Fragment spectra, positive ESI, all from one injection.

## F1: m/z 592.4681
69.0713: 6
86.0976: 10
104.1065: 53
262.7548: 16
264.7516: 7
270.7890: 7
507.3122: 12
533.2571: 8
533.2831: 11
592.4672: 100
Likely the lipid LPC O-24:1 (C32H66NO6P, [M+H]+). It comes off at 712 s.

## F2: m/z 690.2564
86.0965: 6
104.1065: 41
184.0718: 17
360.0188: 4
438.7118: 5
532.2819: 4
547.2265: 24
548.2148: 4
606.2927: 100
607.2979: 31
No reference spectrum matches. No confident formula. Small ions: 104.1065 C5H14NO+, 86.0965 C5H12N+. It comes off at 716 s.

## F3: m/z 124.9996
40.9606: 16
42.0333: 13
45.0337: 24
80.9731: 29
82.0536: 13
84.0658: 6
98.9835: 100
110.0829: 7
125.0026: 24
Ion formula probably C2H6O4P+. It comes off at 718 s.
Annotated peaks: m/z 45.0337 C2H5O+ (loss of HPO3); m/z 80.9731 H2O3P+ (loss of C2H4O); m/z 98.9835 H4O4P+ (loss of C2H2)

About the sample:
Source: Homo sapiens
Mass spectrometer: 6545 Q-TOF LC/MS
Study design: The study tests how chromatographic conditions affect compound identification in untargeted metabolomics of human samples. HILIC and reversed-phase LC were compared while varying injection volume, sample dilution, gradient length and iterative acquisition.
This injection: dose: 10 uL injection
Data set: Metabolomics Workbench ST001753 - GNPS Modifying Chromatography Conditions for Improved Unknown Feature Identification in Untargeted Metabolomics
